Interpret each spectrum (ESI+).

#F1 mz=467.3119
[[81.070, 134] [C6H9+];[95.086, 199] [C7H11+];[98.984, 116];[107.086, 116] [C8H11+];[109.101, 139] [C8H13+];[121.101, 117];[155.010, 232];[161.132, 137] [C12H17+];[187.148, 132] [C14H19+];[205.159, 536] [C14H21O+];[206.162, 122];[218.158, 136];[313.274, 208] [C19H37O3+];[317.244, 335] [C19H34NaO2+];[318.248, 160];[368.351, 107];[407.330, 109];[467.312, 999] [C28H44NaO4+ precursor]]
Annotation: Ion formula probably C28H44NaO4+. Another ion of the same compound would help confirm this. It comes off at 5.5 min.

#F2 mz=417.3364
[[57.070, 49] [C4H9+];[67.055, 62] [C5H7+];[69.070, 55] [C5H9+];[81.070, 123] [C6H9+];[83.086, 49] [C6H11+];[95.086, 100] [C7H11+];[109.101, 77] [C8H13+];[119.086, 55] [C9H11+];[123.044, 116] [C7H7O2+];[123.117, 62] [C9H15+];[137.060, 999] [C8H9O2+];[138.063, 84];[177.091, 97] [C11H13O2+];[202.123, 86];[318.154, 53];[320.151, 57];[335.175, 153];[363.170, 90]]
Annotation: Ion formula probably C27H45O3+. It comes off at 5.6 min.
Candidates for C27H44O3 [M+H]+, with the chance of each: Secalciferol, C=C1CCC(O)CC1=CC=C1CCCC2(C)C1CCC2C(C)CCC(O)C(C)(C)O: 0.10; something else: 0.90

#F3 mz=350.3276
[[57.070, 270] [C4H9+];[62.060, 71];[67.055, 63] [C5H7+];[69.070, 49] [C5H9+];[71.086, 279] [C5H11+];[81.070, 136] [C6H9+];[85.101, 168] [C6H13+];[89.060, 841];[95.085, 140] [C7H11+];[107.070, 65] [C4H11O3+];[109.101, 97] [C8H13+];[121.101, 49];[123.117, 51] [C9H15+];[133.086, 162];[151.096, 999] [C6H15O4+];[152.100, 70];[277.216, 53];[335.294, 107]]
Annotation: [M+NH4]+ of C19H40O4; a weak lead is 2-[2-(2-tridecoxyethoxy)ethoxy]ethanol, CCCCCCCCCCCCCOCCOCCOCCO or something close to it. Likely class: Organooxygen compounds. It comes off at 5.6 min.
Candidates for C19H40O4 [M+NH4]+, with the chance of each: 2-[2-(2-tridecoxyethoxy)ethoxy]ethanol, CCCCCCCCCCCCCOCCOCCOCCO: 0.56; 2-[2-[2-(11-methyldodecoxy)ethoxy]ethoxy]ethanol, CC(C)CCCCCCCCCCOCCOCCOCCO: 0.07; something else: 0.37

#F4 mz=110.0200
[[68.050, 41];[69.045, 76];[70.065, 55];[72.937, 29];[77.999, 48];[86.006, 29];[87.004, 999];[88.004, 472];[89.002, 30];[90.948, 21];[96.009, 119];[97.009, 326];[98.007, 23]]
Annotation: Reads as magnesium adduct ion (MgC2H4N3O+). It comes off at 5.6 min.

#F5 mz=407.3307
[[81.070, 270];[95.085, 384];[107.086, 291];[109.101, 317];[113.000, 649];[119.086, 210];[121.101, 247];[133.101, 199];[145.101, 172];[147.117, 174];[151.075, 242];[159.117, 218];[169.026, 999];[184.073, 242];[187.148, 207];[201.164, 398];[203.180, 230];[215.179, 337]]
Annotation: Low-mass fragments fit 159.117 C12H15+, 147.117 C11H15+, 145.101 C11H13+, 133.101 C10H13+, 119.086 C9H11+, 109.101 C8H13+, 107.086 C8H11+, 95.085 C7H11+, 81.070 C6H9+. It comes off at 5.5 min.

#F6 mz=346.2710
[[62.060, 469] [C2H8NO+];[67.055, 95] [C5H7+];[69.070, 67] [C5H9+];[79.054, 56] [C6H7+];[81.070, 119] [C6H9+];[91.054, 53] [C7H7+];[93.070, 102] [C7H9+];[95.085, 147] [C7H11+];[105.070, 79] [C8H9+];[107.085, 74] [C8H11+];[109.101, 60] [C8H13+];[119.086, 98] [C9H11+];[121.101, 90];[123.044, 299] [C7H7O2+];[133.101, 90] [C10H13+];[135.117, 55] [C10H15+];[203.180, 54] [C15H23+];[346.272, 999] [C20H37NNaO2+ precursor]]
Annotation: A weak lead: NAE 18:2, C20H37NO2, [M+Na]+. Another ion of the same compound would help confirm this. It comes off at 5.5 min.

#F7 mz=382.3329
[[67.055, 110] [C5H7+];[69.070, 127] [C5H9+];[71.086, 853] [C5H11+];[81.070, 195] [C6H9+];[83.086, 119] [C6H11+];[87.044, 118] [C4H7O2+];[88.112, 999] [C5H14N+];[95.085, 169] [C7H11+];[107.087, 114] [C8H11+];[109.102, 112] [C8H13+];[120.066, 210] [C4H10NO3+];[121.101, 282];[135.117, 171] [C10H15+];[258.221, 299];[276.232, 828];[277.237, 180];[364.321, 901] [C23H42NO2+];[365.324, 312]]
Annotation: Likely formula C23H43NO3 ([M+H]+, ion C23H44NO3+). It comes off at 5.5 min.

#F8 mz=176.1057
[[58.066, 76] [C3H8N+];[82.053, 834];[83.061, 92];[93.045, 97];[94.052, 201];[95.060, 445];[108.068, 170];[110.071, 61];[119.049, 198] [C8H7O+];[120.056, 124];[122.071, 70];[134.071, 547];[135.068, 190];[135.081, 922] [C9H11O+];[136.088, 156];[137.084, 70];[161.082, 178];[176.106, 999] [C11H14NO+ precursor]]
Annotation: Ion formula probably C11H14NO+. Another ion of the same compound would help confirm this. It comes off at 5.6 min.

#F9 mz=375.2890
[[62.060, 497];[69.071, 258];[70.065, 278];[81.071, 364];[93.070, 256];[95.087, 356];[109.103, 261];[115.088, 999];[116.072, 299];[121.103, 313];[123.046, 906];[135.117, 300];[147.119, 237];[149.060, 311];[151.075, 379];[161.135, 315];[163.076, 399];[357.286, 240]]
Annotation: Low-mass fragments fit 135.117 C10H15+, 109.103 C8H13+, 95.087 C7H11+, 93.070 C7H9+, 81.071 C6H9+, 70.065 C4H8N+, 69.071 C5H9+, 62.060 C2H8NO+. Commonly read as 70.065 (proline immonium), though other structures fit. It comes off at 5.5 min.

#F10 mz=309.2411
[[67.055, 266] [C5H7+];[69.070, 254] [C5H9+];[79.054, 166] [C6H7+];[81.070, 463] [C6H9+];[83.086, 262] [C6H11+];[93.070, 272] [C7H9+];[95.085, 447] [C7H11+];[97.101, 263] [C7H13+];[107.085, 220] [C8H11+];[109.101, 249] [C8H13+];[121.101, 668];[133.101, 188] [C10H13+];[135.117, 484] [C10H15+];[149.132, 214] [C11H17+];[165.127, 185] [C11H17O+];[277.215, 620] [C18H29O2+];[292.263, 999];[309.242, 237] [C19H33O3+ precursor]]
Annotation: The ion is C19H33O3+. Likely class: Fatty Acyls. It comes off at 5.5 min.

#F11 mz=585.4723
[[67.055, 254] [C5H7+];[69.070, 183] [C5H9+];[81.070, 550] [C6H9+];[83.086, 164] [C6H11+];[95.085, 581] [C7H11+];[97.101, 185] [C7H13+];[109.101, 400] [C8H13+];[121.101, 244];[123.117, 254] [C9H15+];[133.101, 145] [C10H13+];[135.117, 216] [C10H15+];[137.133, 153] [C10H17+];[147.117, 175] [C11H15+];[161.132, 155] [C12H17+];[261.221, 274] [C18H29O+];[279.231, 999] [C18H31O2+];[280.234, 221];[297.241, 480] [C18H33O3+]]
Annotation: Ion formula probably C34H65O7+. It comes off at 5.5 min.

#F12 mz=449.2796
[[151.075, 264] [C9H11O2+];[188.107, 123] [C12H14NO+];[191.107, 64] [C12H15O2+];[202.123, 82] [C13H16NO+];[216.138, 240] [C14H18NO+];[217.143, 61];[387.206, 54] [C25H27N2O2+];[401.222, 185] [C26H29N2O2+];[402.226, 80];[415.238, 104] [C27H31N2O2+];[416.243, 139];[430.344, 108];[431.269, 999] [C28H35N2O2+];[431.345, 68];[432.273, 374];[433.249, 95] [C27H33N2O3+];[434.252, 146];[449.280, 367] [C28H37N2O3+ precursor]]
Annotation: Ion formula probably C28H37N2O3+. It comes off at 5.6 min.

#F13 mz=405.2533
[[123.044, 47] [C7H7O2+];[188.094, 55];[188.107, 156] [C12H14NO+];[202.122, 45] [C13H16NO+];[203.118, 539] [C12H15N2O+];[204.121, 77];[216.138, 93] [C14H18NO+];[218.154, 63] [C14H20NO+];[304.132, 46] [C20H18NO2+];[332.163, 174] [C22H22NO2+];[333.162, 113] [C21H21N2O2+];[334.166, 98];[347.175, 67] [C22H23N2O2+];[349.191, 999] [C22H25N2O2+];[350.194, 285];[389.222, 271] [C25H29N2O2+];[390.225, 184];[405.253, 563] [C26H33N2O2+ precursor]]
Annotation: Likely formula C26H32N2O2 ([M+H]+, ion C26H33N2O2+). A better scan would help confirm this. It comes off at 5.5 min.

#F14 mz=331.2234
[[57.070, 41] [C4H9+];[67.055, 11] [C5H7+];[69.070, 30] [C5H9+];[71.086, 40] [C5H11+];[81.070, 26] [C6H9+];[83.086, 17] [C6H11+];[85.101, 21] [C6H13+];[89.060, 84];[91.054, 28] [C7H7+];[93.071, 16] [C7H9+];[95.086, 23] [C7H11+];[107.086, 13] [C8H11+];[109.102, 16] [C8H13+];[119.086, 22] [C9H11+];[121.102, 14];[151.098, 38];[209.081, 19];[331.224, 999] [C21H31O3+ precursor]]
Annotation: Ion formula probably C21H31O3+. It comes off at 5.6 min.

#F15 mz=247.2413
[[67.055, 222] [C5H7+];[69.070, 156] [C5H9+];[79.054, 154] [C6H7+];[81.070, 449] [C6H9+];[83.086, 135] [C6H11+];[93.070, 319] [C7H9+];[95.085, 528] [C7H11+];[97.101, 113] [C7H13+];[107.086, 285] [C8H11+];[109.101, 290] [C8H13+];[121.101, 574];[123.117, 140] [C9H15+];[124.087, 995];[135.117, 533] [C10H15+];[149.133, 384] [C11H17+];[163.148, 244] [C12H19+];[177.164, 171] [C13H21+];[247.242, 999] [C18H31+ precursor]]
Annotation: The ion is C18H31+. It comes off at 5.5 min.

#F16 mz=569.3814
[[85.028, 156] [C4H5O2+];[89.060, 874];[95.085, 225] [C7H11+];[101.023, 139] [C4H5O3+];[109.101, 153] [C8H13+];[119.086, 147] [C9H11+];[121.101, 141];[127.039, 999] [C6H7O3+];[133.086, 568];[145.050, 225] [C6H9O4+];[147.117, 151] [C11H15+];[159.119, 132];[161.133, 150] [C12H17+];[175.148, 175] [C13H19+];[177.115, 156];[177.164, 133] [C13H21+];[189.164, 255] [C14H21+];[203.143, 216] [C14H19O+]]
Annotation: Ion formula probably C35H53O6+. It comes off at 5.6 min.

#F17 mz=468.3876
[[71.086, 229] [C5H11+];[81.070, 336] [C6H9+];[89.060, 499];[95.085, 600] [C7H11+];[109.101, 412] [C8H13+];[119.086, 227] [C9H11+];[121.101, 358];[133.086, 238];[155.010, 430];[177.164, 999] [C13H21+];[189.164, 215] [C14H21+];[201.167, 219];[203.183, 251];[219.175, 352] [C15H23O+];[313.275, 239];[314.277, 274];[409.348, 388];[427.358, 290]]
Annotation: [M+NH4]+ of C24H50O7; a weak lead is Hexaethylene glycol monododecyl ether, CCCCCCCCCCCCOCCOCCOCCOCCOCCOCCO or something close to it. Likely class: Organooxygen compounds. A better scan would help confirm this. It comes off at 5.6 min.
Candidates for C24H50O7 [M+NH4]+, with the chance of each: Hexaethylene glycol monododecyl ether, CCCCCCCCCCCCOCCOCCOCCOCCOCCOCCO: 0.59; something else: 0.41

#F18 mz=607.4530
[[67.055, 60] [C5H7+];[69.071, 42] [C5H9+];[70.066, 44];[81.070, 80] [C6H9+];[93.071, 58] [C7H9+];[95.085, 102] [C7H11+];[99.081, 35] [C6H11O+];[121.103, 51];[133.103, 50];[145.088, 46];[145.103, 24];[165.093, 36];[187.113, 32] [C13H15O+];[293.213, 66] [C18H29O3+];[337.198, 26] [C17H30NaO5+];[337.234, 615] [C18H34NaO4+];[338.238, 142];[607.454, 999] [C34H64NaO7+ precursor]]
Annotation: Ion formula probably C34H64NaO7+. It comes off at 5.5 min.

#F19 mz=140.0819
[[57.045, 52] [C2H5N2+];[58.029, 108] [C2H4NO+];[59.061, 54] [C2H7N2+];[70.065, 63] [C4H8N+];[72.937, 92];[90.948, 59];[95.060, 57] [C5H7N2+];[97.076, 53] [C5H9N2+];[98.071, 999] [C4H8N3+];[99.055, 216] [C4H7N2O+];[99.075, 58];[100.051, 73] [C3H6N3O+];[113.964, 239];[116.972, 320];[118.967, 111];[122.071, 542] [C6H8N3+];[131.974, 127];[140.082, 531] [C6H10N3O+ precursor]]
Annotation: Likely formula C6H9N3O ([M+H]+, ion C6H10N3O+). It comes off at 5.6 min.

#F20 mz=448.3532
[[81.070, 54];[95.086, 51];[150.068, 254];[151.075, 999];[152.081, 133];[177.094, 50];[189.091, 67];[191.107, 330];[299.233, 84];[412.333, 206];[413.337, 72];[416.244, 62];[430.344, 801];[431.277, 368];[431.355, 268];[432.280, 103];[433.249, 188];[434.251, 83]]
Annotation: Ion formula probably C28H47O4+. The selected precursor is its M+1 isotope peak. It comes off at 5.7 min.

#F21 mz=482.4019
[[81.070, 381] [C6H9+];[89.060, 542];[95.085, 999] [C7H11+];[107.086, 428] [C8H11+];[109.101, 785] [C8H13+];[111.080, 433] [C7H11O+];[121.101, 490];[135.117, 511] [C10H15+];[149.133, 464] [C11H17+];[161.132, 423] [C12H17+];[163.148, 686] [C12H19+];[175.148, 389] [C13H19+];[177.164, 391] [C13H21+];[189.164, 420] [C14H21+];[203.180, 661] [C15H23+];[215.179, 384] [C16H23+];[423.362, 609];[441.373, 454]]
Annotation: The ion is C25H56NO7+. Likely class: Organooxygen compounds. A better scan would help confirm this. It comes off at 5.6 min.

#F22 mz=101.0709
[[55.055, 55];[56.050, 41] [C3H6N+];[56.965, 39];[58.066, 27];[59.061, 999] [C2H7N2+];[60.045, 189] [C2H6NO+];[60.064, 25];[60.081, 36];[72.081, 45];[83.086, 24];[101.071, 84] [C4H9N2O+ precursor]]
Annotation: Likely formula C4H8N2O ([M+H]+, ion C4H9N2O+). It comes off at 5.5 min.
Candidates for C4H8N2O [M+H]+, with the chance of each: N-(1-aminoethenyl)acetamide, C=C(N)NC(C)=O: 0.19; N-(methyliminomethyl)acetamide, CN=CNC(C)=O: 0.07; something else: 0.74

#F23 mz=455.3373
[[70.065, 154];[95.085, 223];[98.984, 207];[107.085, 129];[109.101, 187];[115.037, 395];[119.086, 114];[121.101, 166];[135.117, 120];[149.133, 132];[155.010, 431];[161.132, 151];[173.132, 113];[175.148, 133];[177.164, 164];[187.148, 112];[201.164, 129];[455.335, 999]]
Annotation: Low-mass fragments fit 173.132 C13H17+, 161.132 C12H17+, 149.133 C11H17+, 135.117 C10H15+, 119.086 C9H11+, 109.101 C8H13+, 107.085 C8H11+, 95.085 C7H11+, 70.065 C4H8N+. Commonly read as 70.065 (proline immonium), though other structures fit. It comes off at 5.5 min.

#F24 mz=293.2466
[[67.055, 578] [C5H7+];[69.070, 153] [C5H9+];[81.070, 902] [C6H9+];[83.086, 107] [C6H11+];[93.070, 140] [C7H9+];[95.085, 999] [C7H11+];[96.089, 99];[107.086, 115] [C8H11+];[109.101, 490] [C8H13+];[121.101, 161];[123.117, 285] [C9H15+];[131.086, 82] [C10H11+];[135.117, 115] [C10H15+];[137.133, 140] [C10H17+];[149.133, 107] [C11H17+];[173.132, 103];[261.221, 85] [C18H29O+];[293.246, 134] [C19H33O2+ precursor]]
Annotation: A weak lead: FA 18:3 methyl ester, C19H32O2, [M+H]+. A better scan would help confirm this. It comes off at 5.6 min.

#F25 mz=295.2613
[[55.055, 355] [C4H7+];[57.070, 367] [C4H9+];[67.055, 434] [C5H7+];[69.070, 999] [C5H9+];[81.070, 895] [C6H9+];[83.086, 839] [C6H11+];[93.070, 341] [C7H9+];[95.085, 974] [C7H11+];[97.101, 796] [C7H13+];[109.101, 610] [C8H13+];[111.117, 342] [C8H15+];[121.101, 425];[123.117, 337] [C9H15+];[133.101, 378] [C10H13+];[135.117, 347] [C10H15+];[147.117, 361] [C11H15+];[245.226, 690] [C18H29+];[263.236, 563] [C18H31O+]]
Annotation: A weak lead: FA 18:1;O methyl ester, C19H36O3, [M+H-H2O]+. It comes off at 5.7 min.

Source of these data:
Species: Mus musculus
MS platform: Q-Exactive
Preparation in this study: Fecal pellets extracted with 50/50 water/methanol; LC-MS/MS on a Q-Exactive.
Latitude and longitude as deposited: 32.84 N, 117.26 W
Extract: 50/50 water/methanol
Treatment: intermittent hypoxia (IHH)
Cage: 10
Medium: high-fat diet
Dose: 4 weeks
Time: collection 1
Genotype: LDLR knockout
Setting: In chamber
Material: feces
Title: Mouse Fecal Metabolites
Tags: Mouse, Fecal, Feces
